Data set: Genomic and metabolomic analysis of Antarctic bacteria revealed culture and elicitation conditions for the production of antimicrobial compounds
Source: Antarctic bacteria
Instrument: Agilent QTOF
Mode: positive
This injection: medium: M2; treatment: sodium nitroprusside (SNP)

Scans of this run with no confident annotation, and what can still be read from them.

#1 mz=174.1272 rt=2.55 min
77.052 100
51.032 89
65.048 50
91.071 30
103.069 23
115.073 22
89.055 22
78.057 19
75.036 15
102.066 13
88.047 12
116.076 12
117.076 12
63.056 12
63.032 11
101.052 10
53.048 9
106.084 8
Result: The ion is C12H16N+. This scan alone may not settle the call. Some main peaks are unassigned, so the spectrum may be mixed.

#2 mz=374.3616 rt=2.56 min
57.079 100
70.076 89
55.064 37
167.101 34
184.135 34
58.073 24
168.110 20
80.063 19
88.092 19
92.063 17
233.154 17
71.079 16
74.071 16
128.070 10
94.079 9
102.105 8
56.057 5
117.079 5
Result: Tentative composition C22H48NO3+. This ion alone may not settle the call. Some main peaks are unassigned, so the spectrum may be mixed.

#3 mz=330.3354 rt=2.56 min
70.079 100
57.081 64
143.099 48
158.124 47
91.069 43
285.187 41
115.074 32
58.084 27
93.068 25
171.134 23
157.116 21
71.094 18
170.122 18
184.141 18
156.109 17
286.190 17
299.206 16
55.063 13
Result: Tentative composition C20H44NO2+. Some main peaks are unassigned, so the spectrum may be mixed.

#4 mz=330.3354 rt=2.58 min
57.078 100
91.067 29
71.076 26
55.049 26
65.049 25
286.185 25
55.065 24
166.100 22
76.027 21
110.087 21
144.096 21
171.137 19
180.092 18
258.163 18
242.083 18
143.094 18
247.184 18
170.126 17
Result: Tentative composition C20H44NO2+. This scan alone may not settle the call. Some main peaks are unassigned, so the spectrum may be mixed.

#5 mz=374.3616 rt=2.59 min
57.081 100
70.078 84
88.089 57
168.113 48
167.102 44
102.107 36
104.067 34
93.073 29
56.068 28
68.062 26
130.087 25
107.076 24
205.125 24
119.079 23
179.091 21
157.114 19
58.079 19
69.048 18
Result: Tentative composition C22H48NO3+. This ion alone may not settle the call. Some main peaks are unassigned, so the spectrum may be mixed.

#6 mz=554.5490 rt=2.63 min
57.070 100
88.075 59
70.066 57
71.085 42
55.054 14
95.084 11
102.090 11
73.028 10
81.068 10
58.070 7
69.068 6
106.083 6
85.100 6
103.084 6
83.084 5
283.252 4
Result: Tentative composition C35H72NO3+.
Peak assignments: 95.084 C7H11+; 85.100 C6H13+; 83.084 C6H11+; 81.068 C6H9+; 73.028 C3H5O2+; 71.085 C5H11+; 69.068 C5H9+; 57.070 C4H9+; 55.054 C4H7+

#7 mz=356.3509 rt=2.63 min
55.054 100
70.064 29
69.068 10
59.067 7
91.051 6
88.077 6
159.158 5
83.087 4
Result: The ion is C22H46NO2+. This scan alone may not settle the call.
Peak assignments: 88.077 C4H10NO+; 70.064 C4H8N+; 69.068 C5H9+; 55.054 C4H7+

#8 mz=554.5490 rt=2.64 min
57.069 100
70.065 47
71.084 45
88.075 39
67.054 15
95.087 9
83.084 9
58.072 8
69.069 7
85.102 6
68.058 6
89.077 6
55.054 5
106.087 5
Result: Tentative composition C35H72NO3+.
Peak assignments: 85.102 C6H13+; 71.084 C5H11+; 69.069 C5H9+; 67.054 C5H7+; 57.069 C4H9+; 55.054 C4H7+

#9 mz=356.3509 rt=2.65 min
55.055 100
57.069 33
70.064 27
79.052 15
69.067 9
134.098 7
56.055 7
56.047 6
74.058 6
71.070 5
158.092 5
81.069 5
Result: Likely n-oleyldiethanolamine, CCCCCCCCC=CCCCCCCCCN(CCO)CCO or a close isomer (C22H45NO2, [M+H]+).
Peak assignments: 81.069 C6H9+; 79.052 C6H7+; 70.064 C4H8N+; 57.069 C4H9+; 55.055 C4H7+
Candidates for C22H45NO2 [M+H]+, with the chance of each: 0.72 n-oleyldiethanolamine, CCCCCCCCC=CCCCCCCCCN(CCO)CCO; 0.28 not listed

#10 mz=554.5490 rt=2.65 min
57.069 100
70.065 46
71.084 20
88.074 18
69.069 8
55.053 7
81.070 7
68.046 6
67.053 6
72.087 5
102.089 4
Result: Tentative composition C35H72NO3+.
Peak assignments: 81.070 C6H9+; 71.084 C5H11+; 69.069 C5H9+; 67.053 C5H7+; 57.069 C4H9+; 55.053 C4H7+

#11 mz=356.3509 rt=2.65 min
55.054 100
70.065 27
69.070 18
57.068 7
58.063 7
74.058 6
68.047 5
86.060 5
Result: Likely n-oleyldiethanolamine, CCCCCCCCC=CCCCCCCCCN(CCO)CCO or a close isomer (C22H45NO2, [M+H]+).
Peak assignments: 86.060 C4H8NO+; 70.065 C4H8N+; 69.070 C5H9+; 58.063 C3H8N+; 57.068 C4H9+; 55.054 C4H7+
Candidates for C22H45NO2 [M+H]+, with the chance of each: 0.73 n-oleyldiethanolamine, CCCCCCCCC=CCCCCCCCCN(CCO)CCO; 0.27 not listed

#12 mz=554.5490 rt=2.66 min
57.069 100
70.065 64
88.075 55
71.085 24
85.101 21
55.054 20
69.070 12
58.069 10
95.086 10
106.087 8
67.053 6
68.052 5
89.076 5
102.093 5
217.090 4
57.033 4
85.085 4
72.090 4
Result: Tentative composition C35H72NO3+.
Peak assignments: 95.086 C7H11+; 85.101 C6H13+; 71.085 C5H11+; 69.070 C5H9+; 67.053 C5H7+; 57.069 C4H9+; 57.033 C3H5O+; 55.054 C4H7+

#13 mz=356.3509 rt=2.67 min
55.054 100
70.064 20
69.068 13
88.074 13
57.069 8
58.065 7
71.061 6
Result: The ion is C22H46NO2+. This scan alone may not settle the call.
Peak assignments: 70.064 C4H8N+; 58.065 C3H8N+; 57.069 C4H9+; 55.054 C4H7+

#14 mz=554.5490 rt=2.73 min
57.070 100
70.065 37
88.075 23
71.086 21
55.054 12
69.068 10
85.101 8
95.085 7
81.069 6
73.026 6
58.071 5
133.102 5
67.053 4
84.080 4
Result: Tentative composition C35H72NO3+.
Peak assignments: 133.102 C10H13+; 95.085 C7H11+; 85.101 C6H13+; 81.069 C6H9+; 71.086 C5H11+; 69.068 C5H9+; 67.053 C5H7+; 57.070 C4H9+; 55.054 C4H7+

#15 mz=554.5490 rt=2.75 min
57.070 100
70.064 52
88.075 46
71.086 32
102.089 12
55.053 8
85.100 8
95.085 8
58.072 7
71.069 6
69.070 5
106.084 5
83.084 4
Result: Tentative composition C35H72NO3+.
Peak assignments: 95.085 C7H11+; 85.100 C6H13+; 83.084 C6H11+; 71.086 C5H11+; 69.070 C5H9+; 57.070 C4H9+; 55.053 C4H7+
